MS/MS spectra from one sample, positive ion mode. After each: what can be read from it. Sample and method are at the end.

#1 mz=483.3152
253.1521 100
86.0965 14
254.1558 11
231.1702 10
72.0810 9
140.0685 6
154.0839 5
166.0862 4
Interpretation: Best ion formula, uncertain: C22H44N4NaO6+. Class: Carboxylic acids and derivatives. Confidence 0.88. Retention 49 s.
Peak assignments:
  72.0810 C4H10N+
  86.0965 C5H12N+
  140.0685 C5H11NNaO2+
  154.0839 C6H13NNaO2+
  166.0862 C9H12NO2+
  231.1702 C11H23N2O3+
  253.1521 C11H22N2NaO3+

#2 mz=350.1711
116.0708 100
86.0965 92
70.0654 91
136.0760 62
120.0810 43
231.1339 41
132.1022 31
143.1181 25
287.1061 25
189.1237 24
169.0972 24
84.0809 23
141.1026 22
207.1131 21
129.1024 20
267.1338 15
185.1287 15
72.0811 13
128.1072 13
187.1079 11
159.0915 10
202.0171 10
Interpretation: Tentatively Ala-Tyr-Pro, CC(N)C(=O)NC(Cc1ccc(O)cc1)C(=O)N1CCCC1C(=O)O or a related isomer (C17H23N3O5, [M+H]+). Confidence 0.51. Retention 49 s.
Peak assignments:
  70.0654 C4H8N+
  72.0811 C4H10N+
  84.0809 C5H10N+
  86.0965 C5H12N+
  116.0708 C5H10NO2+
  120.0810 C8H10N+
  128.1072 C7H14NO+
  129.1024 C6H13N2O+
  132.1022 C6H14NO2+
  136.0760 C8H10NO+
  141.1026 C7H13N2O+
  143.1181 C7H15N2O+
  159.0915 C10H11N2+
  169.0972 C8H13N2O2+
  185.1287 C9H17N2O2+
  187.1079 C8H15N2O3+
  189.1237 C8H17N2O3+
  207.1131 C11H15N2O2+
  231.1339 C10H19N2O4+
  267.1338 C13H19N2O4+ loss of C4H5NO
Ranked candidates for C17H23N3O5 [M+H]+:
  Ala-Tyr-Pro, CC(N)C(=O)NC(Cc1ccc(O)cc1)C(=O)N1CCCC1C(=O)O, p=11%
  Tyr-Ala-Pro, CC(NC(=O)C(N)Cc1ccc(O)cc1)C(=O)N1CCCC1C(=O)O, p=9%
  not listed, p=80%

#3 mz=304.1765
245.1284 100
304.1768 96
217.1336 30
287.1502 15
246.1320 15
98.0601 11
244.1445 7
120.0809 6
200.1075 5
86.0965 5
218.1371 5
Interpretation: Likely N=C(N)NCCCC1NC(=O)C(Cc2ccccc2)NC1=O or a close isomer (C15H21N5O2, [M+H]+). Confidence 0.76. Retention 50 s.
Peak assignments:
  86.0965 C5H12N+
  98.0601 C5H8NO+
  120.0809 C8H10N+
  200.1075 C13H14NO+
  217.1336 C13H17N2O+ loss of C2H5N3O
  244.1445 C14H18N3O+ loss of CH4N2O
  245.1284 C14H17N2O2+ loss of CH5N3
  287.1502 C15H19N4O2+ loss of NH3
  304.1768 C15H22N5O2+ (precursor)
Ranked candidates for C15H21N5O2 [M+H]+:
  N=C(N)NCCCC1NC(=O)C(Cc2ccccc2)NC1=O, p=76%
  not listed, p=24%

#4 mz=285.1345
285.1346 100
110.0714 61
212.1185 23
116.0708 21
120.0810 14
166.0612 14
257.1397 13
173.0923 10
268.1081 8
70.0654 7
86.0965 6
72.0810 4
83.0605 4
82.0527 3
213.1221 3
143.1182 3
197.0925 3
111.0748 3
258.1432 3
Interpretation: Best ion formula, uncertain: C15H17N4O2+. Confidence 0.88. Retention 50 s.
Peak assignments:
  70.0654 C4H8N+
  72.0810 C4H10N+
  83.0605 C4H7N2+
  86.0965 C5H12N+
  110.0714 C5H8N3+
  116.0708 C5H10NO2+
  120.0810 C8H10N+
  166.0612 C7H8N3O2+
  212.1185 C13H14N3+ loss of C2H3NO2
  257.1397 C14H17N4O+ loss of CO
  268.1081 C15H14N3O2+ loss of NH3
  285.1346 C15H17N4O2+ (precursor)

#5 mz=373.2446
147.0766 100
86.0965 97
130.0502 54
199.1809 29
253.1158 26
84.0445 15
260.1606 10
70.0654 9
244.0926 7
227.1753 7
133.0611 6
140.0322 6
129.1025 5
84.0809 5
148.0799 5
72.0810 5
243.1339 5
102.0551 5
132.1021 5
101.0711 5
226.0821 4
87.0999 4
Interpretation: Tentatively Ile-Ile-Gln, CCC(C)C(N)C(=O)NC(C(=O)NC(CCC(N)=O)C(=O)O)C(C)CC or a related isomer (C17H32N4O5, [M+H]+). Confidence 0.52. Retention 52 s.
Peak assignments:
  70.0654 C4H8N+
  72.0810 C4H10N+
  84.0445 C4H6NO+
  84.0809 C5H10N+
  86.0965 C5H12N+
  101.0711 C4H9N2O+
  102.0551 C4H8NO2+
  129.1025 C6H13N2O+
  130.0502 C5H8NO3+
  132.1021 C6H14NO2+
  133.0611 C4H9N2O3+
  147.0766 C5H11N2O3+
  199.1809 C11H23N2O+
  227.1753 C12H23N2O2+
  243.1339 C11H19N2O4+
  244.0926 C9H14N3O5+
  260.1606 C11H22N3O4+
Ranked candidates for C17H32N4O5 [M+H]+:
  Leu-Leu-Gln, CC(C)CC(N)C(=O)NC(CC(C)C)C(=O)NC(CCC(N)=O)C(=O)O, p=12%
  Ile-Ile-Gln, CCC(C)C(N)C(=O)NC(C(=O)NC(CCC(N)=O)C(=O)O)C(C)CC, p=9%
  Leu-Ile-Gln, CCC(C)C(NC(=O)C(N)CC(C)C)C(=O)NC(CCC(N)=O)C(=O)O, p=8%
  Ile-Leu-Gln, CCC(C)C(N)C(=O)NC(CC(C)C)C(=O)NC(CCC(N)=O)C(=O)O, p=7%
  not listed, p=64%

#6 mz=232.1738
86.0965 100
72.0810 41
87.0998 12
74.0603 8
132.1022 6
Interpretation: Best ion formula, uncertain: C11H23N2O3+. What was isolated is the M+1 isotope of that ion. Confidence 0.57. Retention 53 s.

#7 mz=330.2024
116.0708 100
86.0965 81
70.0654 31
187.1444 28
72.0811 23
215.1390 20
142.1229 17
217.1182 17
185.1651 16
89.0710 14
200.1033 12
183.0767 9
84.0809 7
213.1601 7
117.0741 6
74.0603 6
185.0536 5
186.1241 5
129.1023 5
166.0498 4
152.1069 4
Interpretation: Tentatively Ile-Thr-Pro, CCC(C)C(N)C(=O)NC(C(=O)N1CCCC1C(=O)O)C(C)O or a related isomer (C15H27N3O5, [M+H]+). Class: Carboxylic acids and derivatives. Confidence 0.51. Retention 53 s.
Peak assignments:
  70.0654 C4H8N+
  72.0811 C4H10N+
  74.0603 C3H8NO+
  84.0809 C5H10N+
  86.0965 C5H12N+
  89.0710 C3H9N2O+
  116.0708 C5H10NO2+
  129.1023 C6H13N2O+
  142.1229 C8H16NO+
  152.1069 C9H14NO+
  166.0498 C8H8NO3+
  183.0767 C8H11N2O3+
  185.1651 C10H21N2O+
  186.1241 C8H16N3O2+
  187.1444 C9H19N2O2+
  200.1033 C8H14N3O3+
  213.1601 C11H21N2O2+
  215.1390 C10H19N2O3+
  217.1182 C9H17N2O4+
Ranked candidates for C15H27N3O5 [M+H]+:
  Ile-Thr-Pro, CCC(C)C(N)C(=O)NC(C(=O)N1CCCC1C(=O)O)C(C)O, p=9%
  Leu-Thr-Pro, CC(C)CC(N)C(=O)NC(C(=O)N1CCCC1C(=O)O)C(C)O, p=7%
  not listed, p=84%

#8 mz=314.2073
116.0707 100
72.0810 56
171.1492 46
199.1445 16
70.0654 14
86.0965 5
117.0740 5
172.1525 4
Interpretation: Tentatively Val-Val-Pro, CC(C)C(N)C(=O)NC(C(=O)N1CCCC1C(=O)O)C(C)C or a related isomer (C15H27N3O4, [M+H]+). Class: Carboxylic acids and derivatives. Confidence 0.61. Retention 54 s.
Peak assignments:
  70.0654 C4H8N+
  72.0810 C4H10N+
  86.0965 C5H12N+
  116.0707 C5H10NO2+
  171.1492 C9H19N2O+
  199.1445 C10H19N2O2+
Ranked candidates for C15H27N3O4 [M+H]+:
  Val-Val-Pro, CC(C)C(N)C(=O)NC(C(=O)N1CCCC1C(=O)O)C(C)C, p=61%
  not listed, p=39%

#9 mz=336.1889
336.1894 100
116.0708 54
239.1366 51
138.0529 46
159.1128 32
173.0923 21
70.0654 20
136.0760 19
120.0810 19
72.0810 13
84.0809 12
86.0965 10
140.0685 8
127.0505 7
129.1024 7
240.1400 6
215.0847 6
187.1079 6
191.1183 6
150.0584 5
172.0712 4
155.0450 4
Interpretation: Tentatively Val-Val-Pro, CC(C)C(N)C(=O)NC(C(=O)N1CCCC1C(=O)O)C(C)C or a related isomer (C15H27N3O4, [M+Na]+). Confidence 0.51. Retention 54 s.
Peak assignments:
  70.0654 C4H8N+
  72.0810 C4H10N+
  84.0809 C5H10N+
  86.0965 C5H12N+
  116.0708 C5H10NO2+
  120.0810 C8H10N+
  127.0505 C5H7N2O2+
  129.1024 C6H13N2O+
  136.0760 C8H10NO+
  138.0529 C5H9NNaO2+
  140.0685 C5H11NNaO2+
  155.0450 C6H7N2O3+
  159.1128 C7H15N2O2+
  172.0712 C6H10N3O3+
  173.0923 C7H13N2O3+
  187.1079 C8H15N2O3+
  191.1183 C11H15N2O+
  239.1366 C10H20N2NaO3+ loss of C5H7NO
  336.1894 C15H27N3NaO4+ (precursor)
Ranked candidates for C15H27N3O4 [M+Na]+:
  Val-Val-Pro, CC(C)C(N)C(=O)NC(C(=O)N1CCCC1C(=O)O)C(C)C, p=35%
  not listed, p=65%

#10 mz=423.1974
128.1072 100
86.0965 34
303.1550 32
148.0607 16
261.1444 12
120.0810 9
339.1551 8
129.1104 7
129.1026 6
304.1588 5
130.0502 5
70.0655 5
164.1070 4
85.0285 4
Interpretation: Tentatively N-Fructosyl isoleucylglutamate, CCC(C)C(NCC1(O)OCC(O)C(O)C1O)C(=O)NC(CCC(=O)O)C(=O)O or a related isomer (C17H30N2O10, [M+H]+). Confidence 0.55. Retention 55 s.
Peak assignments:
  70.0655 C4H8N+
  85.0285 C4H5O2+
  86.0965 C5H12N+
  120.0810 C8H10N+
  128.1072 C7H14NO+
  129.1026 C6H13N2O+
  130.0502 C5H8NO3+
  148.0607 C5H10NO4+
  164.1070 C10H14NO+
  261.1444 C11H21N2O5+
  303.1550 C13H23N2O6+
  339.1551 C16H23N2O6+ loss of CH8O4
Ranked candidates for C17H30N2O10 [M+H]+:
  N-Fructosyl isoleucylglutamate, CCC(C)C(NCC1(O)OCC(O)C(O)C1O)C(=O)NC(CCC(=O)O)C(=O)O, p=17%
  not listed, p=83%

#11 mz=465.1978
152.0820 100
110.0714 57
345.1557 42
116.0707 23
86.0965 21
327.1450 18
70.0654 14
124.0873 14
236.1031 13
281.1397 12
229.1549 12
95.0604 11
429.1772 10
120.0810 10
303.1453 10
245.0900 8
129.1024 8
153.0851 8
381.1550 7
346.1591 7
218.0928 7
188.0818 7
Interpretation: Ion C21H29N4O8+, likely [M+H]+ of C21H28N4O8; structure open. Confidence 0.83. Retention 56 s.
Peak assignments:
  70.0654 C4H8N+
  86.0965 C5H12N+
  95.0604 C5H7N2+
  110.0714 C5H8N3+
  116.0707 C5H10NO2+
  120.0810 C8H10N+
  124.0873 C6H10N3+
  129.1024 C6H13N2O+
  152.0820 C7H10N3O+
  188.0818 C10H10N3O+
  218.0928 C11H12N3O2+
  229.1549 C11H21N2O3+
  236.1031 C11H14N3O3+
  281.1397 C16H17N4O+
  303.1453 C15H19N4O3+
  429.1772 C21H25N4O6+ loss of 2 H2O

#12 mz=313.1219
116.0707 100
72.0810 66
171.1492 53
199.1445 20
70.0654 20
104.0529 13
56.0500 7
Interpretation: Tentatively Methionyl-tyrosine, CSCCC(N)C(=O)NC(Cc1ccc(O)cc1)C(=O)O or a related isomer (C14H20N2O4S, [M+H]+). This scan alone may not settle the call. Confidence 0.62. Retention 56 s.
Peak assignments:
  56.0500 C3H6N+
  70.0654 C4H8N+
  72.0810 C4H10N+
  104.0529 C4H10NS+
  116.0707 C5H10NO2+
  199.1445 C10H19N2O2+
Ranked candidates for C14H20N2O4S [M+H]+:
  Methionyl-tyrosine, CSCCC(N)C(=O)NC(Cc1ccc(O)cc1)C(=O)O, p=62%
  not listed, p=38%

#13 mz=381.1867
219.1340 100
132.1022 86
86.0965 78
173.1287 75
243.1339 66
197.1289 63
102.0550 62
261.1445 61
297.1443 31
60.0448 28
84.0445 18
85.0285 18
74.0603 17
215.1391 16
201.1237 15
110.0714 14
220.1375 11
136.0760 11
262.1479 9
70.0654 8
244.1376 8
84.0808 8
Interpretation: Ion C15H29N2O9+, likely [M+H]+ of C15H28N2O9; structure open. Confidence 0.87. Retention 57 s.
Peak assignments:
  60.0448 C2H6NO+
  70.0654 C4H8N+
  74.0603 C3H8NO+
  84.0445 C4H6NO+
  84.0808 C5H10N+
  85.0285 C4H5O2+
  86.0965 C5H12N+
  102.0550 C4H8NO2+
  132.1022 C6H14NO2+
  136.0760 C8H10NO+
  173.1287 C8H17N2O2+
  197.1289 C10H17N2O2+
  201.1237 C9H17N2O3+
  215.1391 C10H19N2O3+
  219.1340 C9H19N2O4+
  243.1339 C11H19N2O4+
  261.1445 C11H21N2O5+
  297.1443 C14H21N2O5+ loss of CH8O4

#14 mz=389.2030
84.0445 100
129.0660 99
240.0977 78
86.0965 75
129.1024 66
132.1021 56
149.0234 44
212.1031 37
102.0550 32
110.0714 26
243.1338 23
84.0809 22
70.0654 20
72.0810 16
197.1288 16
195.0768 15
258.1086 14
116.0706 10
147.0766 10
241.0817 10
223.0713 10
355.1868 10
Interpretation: Ion C16H29N4O7+, likely [M+H]+ of C16H28N4O7; structure open. Confidence 0.99. Retention 57 s.
Peak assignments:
  70.0654 C4H8N+
  72.0810 C4H10N+
  84.0445 C4H6NO+
  84.0809 C5H10N+
  86.0965 C5H12N+
  102.0550 C4H8NO2+
  110.0714 C5H8N3+
  116.0706 C5H10NO2+
  129.0660 C5H9N2O2+
  129.1024 C6H13N2O+
  132.1021 C6H14NO2+
  147.0766 C5H11N2O3+
  149.0234 C8H5O3+
  195.0768 C9H11N2O3+
  197.1288 C10H17N2O2+
  212.1031 C9H14N3O3+
  240.0977 C10H14N3O4+
  241.0817 C10H13N2O5+
  243.1338 C11H19N2O4+
  258.1086 C10H16N3O5+
Ranked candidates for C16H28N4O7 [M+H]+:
  Gln-Glu-Ile, CCC(C)C(NC(=O)C(CCC(=O)O)NC(=O)C(N)CCC(N)=O)C(=O)O, p=7%
  Gln-Glu-Leu, CC(C)CC(NC(=O)C(CCC(=O)O)NC(=O)C(N)CCC(N)=O)C(=O)O, p=6%
  Glu-Gln-Leu, CC(C)CC(NC(=O)C(CCC(N)=O)NC(=O)C(N)CCC(=O)O)C(=O)O, p=3%
  not listed, p=84%

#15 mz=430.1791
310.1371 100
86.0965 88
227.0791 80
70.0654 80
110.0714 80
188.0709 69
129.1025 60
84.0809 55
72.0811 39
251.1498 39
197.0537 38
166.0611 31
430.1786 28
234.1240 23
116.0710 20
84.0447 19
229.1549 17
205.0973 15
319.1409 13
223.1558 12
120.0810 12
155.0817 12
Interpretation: Ion C16H29N3NaO9+, likely [M+Na]+ of C16H29N3O9; structure open. Another ion of the same compound would help confirm this. Confidence 0.71. Retention 59 s.
Peak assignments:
  70.0654 C4H8N+
  72.0811 C4H10N+
  84.0447 C4H6NO+
  84.0809 C5H10N+
  86.0965 C5H12N+
  110.0714 C5H8N3+
  116.0710 C5H10NO2+
  120.0810 C8H10N+
  129.1025 C6H13N2O+
  155.0817 C7H11N2O2+
  166.0611 C7H8N3O2+
  188.0709 C11H10NO2+
  197.0537 C6H10N2NaO4+
  205.0973 C11H13N2O2+
  229.1549 C11H21N2O3+
  234.1240 C12H16N3O2+
  251.1498 C11H23O6+
  310.1371 C12H21N3NaO5+
  430.1786 C16H29N3NaO9+ (precursor)

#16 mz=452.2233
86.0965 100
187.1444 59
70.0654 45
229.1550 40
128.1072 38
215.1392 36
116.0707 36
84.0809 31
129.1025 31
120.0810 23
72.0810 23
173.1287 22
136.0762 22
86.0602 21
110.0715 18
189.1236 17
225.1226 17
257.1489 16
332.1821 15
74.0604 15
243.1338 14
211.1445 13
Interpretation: Best ion formula, uncertain: C18H34N3O10+. Confidence 0.77. Retention 59 s.
Peak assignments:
  70.0654 C4H8N+
  72.0810 C4H10N+
  74.0604 C3H8NO+
  84.0809 C5H10N+
  86.0602 C4H8NO+
  86.0965 C5H12N+
  110.0715 C5H8N3+
  116.0707 C5H10NO2+
  120.0810 C8H10N+
  128.1072 C7H14NO+
  129.1025 C6H13N2O+
  136.0762 C8H10NO+
  173.1287 C8H17N2O2+
  187.1444 C9H19N2O2+
  189.1236 C8H17N2O3+
  211.1445 C11H19N2O2+
  215.1392 C10H19N2O3+
  225.1226 C11H17N2O3+
  229.1550 C11H21N2O3+
  243.1338 C11H19N2O4+
  257.1489 C12H21N2O4+
  332.1821 C14H26N3O6+

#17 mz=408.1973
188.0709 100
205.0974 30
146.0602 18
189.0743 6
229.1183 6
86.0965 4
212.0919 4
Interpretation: Ion C16H30N3O9+, likely [M+H]+ of C16H29N3O9; structure open. This scan alone may not settle the call. Confidence 0.90. Retention 60 s.
Peak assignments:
  86.0965 C5H12N+
  146.0602 C9H8NO+
  188.0709 C11H10NO2+
  205.0974 C11H13N2O2+
  212.0919 C10H14NO4+
  229.1183 C10H17N2O4+
Ranked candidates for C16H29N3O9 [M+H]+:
  CC(C)CC(NC(=O)C(N)CC(=O)NC1OC(CO)C(O)C(O)C1O)C(=O)O (in silico), p=9%
  CCC(C)C(NC(=O)C(N)CC(=O)NC1OC(CO)C(O)C(O)C1O)C(=O)O (in silico), p=3%
  not listed, p=88%

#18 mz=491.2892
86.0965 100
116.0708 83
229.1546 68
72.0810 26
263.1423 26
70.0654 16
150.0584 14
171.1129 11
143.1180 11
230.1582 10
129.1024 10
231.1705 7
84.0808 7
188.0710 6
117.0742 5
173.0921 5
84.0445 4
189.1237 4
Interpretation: Small ions: 173.0921 C7H13N2O3+, 171.1129 C8H15N2O2+, 143.1180 C7H15N2O+, 129.1024 C6H13N2O+, 116.0708 C5H10NO2+, 86.0965 C5H12N+, 84.0808 C5H10N+, 72.0810 C4H10N+, 70.0654 C4H8N+. Commonly read as 86.0965 (leucine or isoleucine immonium), 70.0654 (proline immonium), though other structures fit. Tentative formulas, best first: C22H43N4O6S+, score 0.26. Retention 61 s.

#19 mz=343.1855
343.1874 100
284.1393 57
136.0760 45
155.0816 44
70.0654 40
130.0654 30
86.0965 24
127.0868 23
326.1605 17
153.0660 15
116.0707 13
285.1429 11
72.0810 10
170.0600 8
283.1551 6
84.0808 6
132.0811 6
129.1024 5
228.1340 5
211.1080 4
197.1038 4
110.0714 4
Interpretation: Best ion formula, uncertain: C16H27N2O6+. This scan alone may not settle the call. Confidence 0.75. Retention 63 s.
Peak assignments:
  70.0654 C4H8N+
  72.0810 C4H10N+
  84.0808 C5H10N+
  86.0965 C5H12N+
  116.0707 C5H10NO2+
  127.0868 C6H11N2O+
  129.1024 C6H13N2O+
  130.0654 C9H8N+
  132.0811 C9H10N+
  136.0760 C8H10NO+
  153.0660 C7H9N2O2+
  155.0816 C7H11N2O2+
  170.0600 C11H8NO+
  211.1080 C10H15N2O3+
  283.1551 C15H23O5+ loss of CH4N2O
  326.1605 C16H24NO6+ loss of NH3
  343.1874 C16H27N2O6+ (precursor)

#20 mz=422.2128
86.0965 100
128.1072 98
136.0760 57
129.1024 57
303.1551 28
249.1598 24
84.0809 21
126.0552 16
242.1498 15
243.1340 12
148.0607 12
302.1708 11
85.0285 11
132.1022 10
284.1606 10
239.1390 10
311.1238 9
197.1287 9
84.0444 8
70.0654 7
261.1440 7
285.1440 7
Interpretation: Best ion formula, uncertain: C17H32N3O9+. This scan alone may not settle the call. Confidence 0.70. Retention 63 s.
Peak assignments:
  70.0654 C4H8N+
  84.0444 C4H6NO+
  84.0809 C5H10N+
  85.0285 C4H5O2+
  86.0965 C5H12N+
  126.0552 C6H8NO2+
  128.1072 C7H14NO+
  129.1024 C6H13N2O+
  132.1022 C6H14NO2+
  136.0760 C8H10NO+
  148.0607 C5H10NO4+
  197.1287 C10H17N2O2+
  239.1390 C12H19N2O3+
  242.1498 C11H20N3O3+
  243.1340 C11H19N2O4+
  249.1598 C14H21N2O2+
  261.1440 C11H21N2O5+
  284.1606 C13H22N3O4+
  285.1440 C13H21N2O5+
  302.1708 C13H24N3O5+
  303.1551 C13H23N2O6+
  311.1238 C14H19N2O6+

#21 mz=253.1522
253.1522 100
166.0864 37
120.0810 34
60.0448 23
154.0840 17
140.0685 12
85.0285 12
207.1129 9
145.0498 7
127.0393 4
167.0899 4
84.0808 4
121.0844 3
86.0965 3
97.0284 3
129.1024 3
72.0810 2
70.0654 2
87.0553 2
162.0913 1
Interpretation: Small ions: 129.1024 C6H13N2O+, 86.0965 C5H12N+, 85.0285 C4H5O2+, 84.0808 C5H10N+, 60.0448 C2H6NO+. Retention 64 s.

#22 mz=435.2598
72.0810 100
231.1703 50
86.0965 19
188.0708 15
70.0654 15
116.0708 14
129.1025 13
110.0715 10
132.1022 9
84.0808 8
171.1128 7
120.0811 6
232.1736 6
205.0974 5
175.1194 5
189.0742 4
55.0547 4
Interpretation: Small ions: 171.1128 C8H15N2O2+, 132.1022 C6H14NO2+, 129.1025 C6H13N2O+, 120.0811 C8H10N+, 116.0708 C5H10NO2+, 110.0715 C5H8N3+, 86.0965 C5H12N+, 84.0808 C5H10N+, 72.0810 C4H10N+, 70.0654 C4H8N+. Commonly read as 86.0965 (leucine or isoleucine immonium), 70.0654 (proline immonium), though other structures fit. Tentative formulas, best first: C22H35N4O5+, score 0.45. Retention 65 s.

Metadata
Organism: Parabacteroides merdae
Acquired on: Q Exactive
Preparation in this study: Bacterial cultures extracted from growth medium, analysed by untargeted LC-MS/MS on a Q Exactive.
Sample metadata: strain: G000433955 | Parabacteroides merdae CL03T12C32; material: bacterial culture; treatment: bile acids added; time: 72 h
Project: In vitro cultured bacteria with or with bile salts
Tags: Bile acids, Mono-culture
